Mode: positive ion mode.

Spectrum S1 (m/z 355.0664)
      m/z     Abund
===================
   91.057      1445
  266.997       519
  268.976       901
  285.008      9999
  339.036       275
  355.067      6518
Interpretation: Reads as siloxane background ion. (p = 0.95). It comes off at 1191 s.

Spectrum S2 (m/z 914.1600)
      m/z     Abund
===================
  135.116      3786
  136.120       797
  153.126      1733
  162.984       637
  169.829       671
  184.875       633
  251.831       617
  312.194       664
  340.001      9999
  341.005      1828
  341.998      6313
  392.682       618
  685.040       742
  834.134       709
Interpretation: Tentative composition C27H45N7O20P3S+. The selected precursor is its M+2 isotope peak. (p = 0.50). It comes off at 1204 s.

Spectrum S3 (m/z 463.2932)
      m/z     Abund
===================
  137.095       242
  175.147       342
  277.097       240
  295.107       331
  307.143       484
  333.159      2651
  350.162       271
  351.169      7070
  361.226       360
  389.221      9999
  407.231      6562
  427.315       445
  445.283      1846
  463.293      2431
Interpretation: Candidate ion formulas, none certain: C27H44O4P+ 0.52. If C27H44O4P+: fragments: 445.283 C27H42O3P+, 407.231 C23H36O4P+, 389.221 C23H34O3P+, 351.169 C19H28O4P+, 333.159 C19H26O3P+, 307.143 C17H24O3P+. Mass differences fit H2O to 445.283, C4H8 to 407.231. It comes off at 1247 s.

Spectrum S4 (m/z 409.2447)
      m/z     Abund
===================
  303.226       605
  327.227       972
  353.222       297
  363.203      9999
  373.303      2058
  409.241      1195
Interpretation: Tentative composition C25H33N2O3+. This scan alone may not settle the call. (p = 0.87). It comes off at 1236 s.

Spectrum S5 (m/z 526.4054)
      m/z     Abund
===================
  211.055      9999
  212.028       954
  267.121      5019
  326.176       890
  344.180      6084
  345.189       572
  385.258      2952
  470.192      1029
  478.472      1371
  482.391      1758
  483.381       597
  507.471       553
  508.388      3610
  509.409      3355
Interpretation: Tentative composition C30H56NO6+. This scan alone may not settle the call. It comes off at 1233 s.

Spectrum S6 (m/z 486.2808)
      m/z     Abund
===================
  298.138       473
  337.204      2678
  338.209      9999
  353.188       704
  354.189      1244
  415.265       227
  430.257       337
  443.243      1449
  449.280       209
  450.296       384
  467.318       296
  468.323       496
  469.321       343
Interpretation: Tentative composition C28H40NO6+. This scan alone may not settle the call. (p = 0.75). It comes off at 1230 s.

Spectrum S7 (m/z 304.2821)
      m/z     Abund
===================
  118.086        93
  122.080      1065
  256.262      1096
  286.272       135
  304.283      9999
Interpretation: Assigned ions: 256.262 C16H34NO+, 122.080 C4H12NO3+. [M+H]+ of C17H37NO3; a weak lead is N,N-bis(2-hydroxyethyl)tridecan-1-amine oxide, CCCCCCCCCCCCC[N+]([O-])(CCO)CCO or something close to it. Likely class: Organonitrogen compounds. (p = 0.52). It comes off at 1242 s.
Ranked candidates for C17H37NO3 [M+H]+: N,N-bis(2-hydroxyethyl)tridecan-1-amine oxide, CCCCCCCCCCCCC[N+]([O-])(CCO)CCO 39%; something else 61%

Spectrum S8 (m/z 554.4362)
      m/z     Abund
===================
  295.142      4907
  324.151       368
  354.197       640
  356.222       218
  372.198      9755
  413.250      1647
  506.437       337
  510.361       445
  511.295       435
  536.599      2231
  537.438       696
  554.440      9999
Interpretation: Tentative composition C32H60NO6+. This scan alone may not settle the call. It comes off at 1208 s.

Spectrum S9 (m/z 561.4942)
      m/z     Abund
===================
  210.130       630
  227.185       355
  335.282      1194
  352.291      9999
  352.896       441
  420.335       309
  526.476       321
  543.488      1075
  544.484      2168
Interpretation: Tentative composition C35H65N2O3+. This scan alone may not settle the call. Much of the strong signal is not assigned to this ion. It comes off at 1223 s.

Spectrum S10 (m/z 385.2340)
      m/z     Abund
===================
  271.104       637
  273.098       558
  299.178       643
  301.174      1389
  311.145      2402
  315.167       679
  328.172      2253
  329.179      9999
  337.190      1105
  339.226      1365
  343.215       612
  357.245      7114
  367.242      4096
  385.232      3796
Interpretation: Tentative composition C24H33O4+. This scan alone may not settle the call. Much of the strong signal is not assigned to this ion. It comes off at 1205 s.

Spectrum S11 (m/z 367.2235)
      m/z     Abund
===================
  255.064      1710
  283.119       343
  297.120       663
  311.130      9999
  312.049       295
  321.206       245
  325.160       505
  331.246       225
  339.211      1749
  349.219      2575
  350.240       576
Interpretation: The ion is C24H31O3+. Another ion of the same compound would help confirm this. Much of the strong signal is not assigned to this ion. It comes off at 1202 s.

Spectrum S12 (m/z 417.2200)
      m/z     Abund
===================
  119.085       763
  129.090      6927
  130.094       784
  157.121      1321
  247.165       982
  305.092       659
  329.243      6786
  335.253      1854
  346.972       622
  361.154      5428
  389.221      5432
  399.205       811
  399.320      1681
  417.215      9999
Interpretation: By mass alone: 157.121 C9H17O2+, 129.090 C7H13O2+, 119.085 C9H11+. It comes off at 1223 s.

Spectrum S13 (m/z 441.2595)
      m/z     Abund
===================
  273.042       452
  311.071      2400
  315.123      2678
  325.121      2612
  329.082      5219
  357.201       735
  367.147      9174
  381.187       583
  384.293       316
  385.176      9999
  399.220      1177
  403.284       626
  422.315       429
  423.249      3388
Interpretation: The ion is C27H37O5+. This scan alone may not settle the call. Much of the strong signal is not assigned to this ion. It comes off at 1228 s.

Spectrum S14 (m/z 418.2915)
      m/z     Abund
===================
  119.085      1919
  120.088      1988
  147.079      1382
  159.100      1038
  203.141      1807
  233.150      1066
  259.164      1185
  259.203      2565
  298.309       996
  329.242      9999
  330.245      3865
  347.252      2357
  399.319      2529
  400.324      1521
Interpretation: Tentative composition C25H40NO4+. This scan alone may not settle the call. It comes off at 1189 s.

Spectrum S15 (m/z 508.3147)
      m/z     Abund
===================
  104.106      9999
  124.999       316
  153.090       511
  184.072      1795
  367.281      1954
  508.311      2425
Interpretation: Tentative composition C28H47NO5P+. Another ion of the same compound would help confirm this. (p = 0.61). It comes off at 1211 s.

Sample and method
Source: Homo sapiens
Mass spectrometer: LTQ Orbitrap Velos
Preparation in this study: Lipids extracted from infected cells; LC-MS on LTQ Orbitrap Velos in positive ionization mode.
Sample metadata: method: lipidomics, positive ionization, LTQ Orbitrap Velos; material: cells; strain: 2B4; treatment: icSARS-CoV delta ORF6 mutant infection; time: 24 h post-infection; dose: MOI 5
Study: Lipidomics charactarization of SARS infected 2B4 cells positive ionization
